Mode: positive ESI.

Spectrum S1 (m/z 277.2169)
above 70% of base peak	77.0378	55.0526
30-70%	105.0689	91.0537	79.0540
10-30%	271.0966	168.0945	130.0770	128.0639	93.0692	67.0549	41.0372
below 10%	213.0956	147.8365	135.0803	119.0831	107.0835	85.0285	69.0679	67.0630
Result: Best ion formula, uncertain: C18H29O2+. A better scan would help confirm this. Estimated probability 0.73. Observed at 6.5 min.
Assigned peaks: 130.0770 C10H10+•; 105.0689 C8H9+; 93.0692 C7H9+; 91.0537 C7H7+; 79.0540 C6H7+; 77.0378 C6H5+

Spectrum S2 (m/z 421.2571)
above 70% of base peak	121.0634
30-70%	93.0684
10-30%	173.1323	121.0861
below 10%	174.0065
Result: Fragments with one fitting formula: 173.1323 C13H17+, 93.0684 C7H9+. Observed at 6.5 min.

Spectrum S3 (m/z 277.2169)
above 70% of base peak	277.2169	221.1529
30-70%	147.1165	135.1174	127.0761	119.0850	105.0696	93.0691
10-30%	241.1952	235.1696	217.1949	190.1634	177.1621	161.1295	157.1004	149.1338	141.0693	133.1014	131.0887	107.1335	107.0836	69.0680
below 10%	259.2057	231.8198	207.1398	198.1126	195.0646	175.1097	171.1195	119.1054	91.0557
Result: Formula candidates: C18H29O2+ (score 0.78, explains 43%). Under C18H29O2+: peaks explained: 221.1529 C14H21O2+, 177.1621 C13H21+, 175.1097 C12H15O+, 147.1165 C11H15+, 141.0693 C11H9+, 119.1054 C6H15O2+, 119.0850 C9H11+, 105.0696 C8H9+, 93.0691 C7H9+. Observed at 6.5 min.

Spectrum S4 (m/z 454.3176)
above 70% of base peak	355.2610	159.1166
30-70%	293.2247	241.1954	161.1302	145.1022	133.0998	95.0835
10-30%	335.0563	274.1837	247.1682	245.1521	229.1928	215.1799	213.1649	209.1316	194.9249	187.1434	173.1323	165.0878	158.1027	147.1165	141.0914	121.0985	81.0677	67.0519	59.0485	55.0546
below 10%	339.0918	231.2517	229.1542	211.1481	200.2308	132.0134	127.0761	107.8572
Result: Best ion formula, uncertain: C25H44NO6+. Estimated probability 0.77. Observed at 6.5 min.
Assigned peaks: 355.2610 C24H35O2+; 293.2247 C22H29+; 247.1682 C16H23O2+; 245.1521 C16H21O2+; 229.1928 C17H25+; 209.1316 C16H17+; 173.1323 C13H17+; 159.1166 C12H15+; 147.1165 C11H15+; 133.0998 C10H13+; 59.0485 C3H7O+; 55.0546 C4H7+

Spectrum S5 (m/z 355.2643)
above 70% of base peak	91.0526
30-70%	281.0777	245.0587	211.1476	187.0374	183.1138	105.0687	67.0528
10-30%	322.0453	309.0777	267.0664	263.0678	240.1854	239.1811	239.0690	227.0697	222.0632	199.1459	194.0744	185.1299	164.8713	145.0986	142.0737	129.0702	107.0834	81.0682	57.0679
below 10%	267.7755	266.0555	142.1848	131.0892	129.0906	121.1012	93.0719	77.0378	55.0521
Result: Best ion formula, uncertain: C24H35O2+. A better scan would help confirm this. Some main peaks are unassigned, so the spectrum may be mixed. Observed at 6.5 min.

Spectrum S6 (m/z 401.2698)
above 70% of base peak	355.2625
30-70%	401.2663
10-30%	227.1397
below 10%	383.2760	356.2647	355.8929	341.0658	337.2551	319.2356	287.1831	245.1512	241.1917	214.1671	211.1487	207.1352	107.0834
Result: Best ion formula, uncertain: C25H37O4+. A better scan would help confirm this. Estimated probability 0.87. Observed at 6.5 min.
Assigned peaks: 401.2663 precursor; 355.2625 C24H35O2+; 245.1512 C16H21O2+

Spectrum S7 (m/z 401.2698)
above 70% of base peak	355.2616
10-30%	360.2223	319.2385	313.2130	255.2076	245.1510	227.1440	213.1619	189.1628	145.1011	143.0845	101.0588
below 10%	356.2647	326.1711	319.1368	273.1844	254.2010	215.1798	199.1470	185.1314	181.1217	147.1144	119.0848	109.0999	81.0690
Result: Best ion formula, uncertain: C25H37O4+. Estimated probability 0.89. Observed at 6.5 min.
Assigned peaks: 355.2616 C24H35O2+; 319.2385 C24H31+; 313.2130 C21H29O2+; 245.1510 C16H21O2+; 213.1619 C16H21+; 199.1470 C15H19+; 189.1628 C14H21+; 185.1314 C14H17+; 181.1217 C11H17O2+; 145.1011 C11H13+; 143.0845 C11H11+; 119.0848 C9H11+; 109.0999 C8H13+; 101.0588 C5H9O2+; 81.0690 C6H9+

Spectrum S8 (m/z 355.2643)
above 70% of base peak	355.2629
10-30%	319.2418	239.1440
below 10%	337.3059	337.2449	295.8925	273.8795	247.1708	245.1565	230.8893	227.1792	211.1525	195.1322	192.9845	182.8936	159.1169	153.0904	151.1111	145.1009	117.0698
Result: Best ion formula, uncertain: C24H35O2+. A better scan would help confirm this. Observed at 6.5 min.

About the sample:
Species: Aspergillus parvulus
Mass spectrometer: 6545 Q-TOF LC/MS
Medium: malt extract autolysate agar
Strain: IBT 22039
Setting: agar plate screening
Study: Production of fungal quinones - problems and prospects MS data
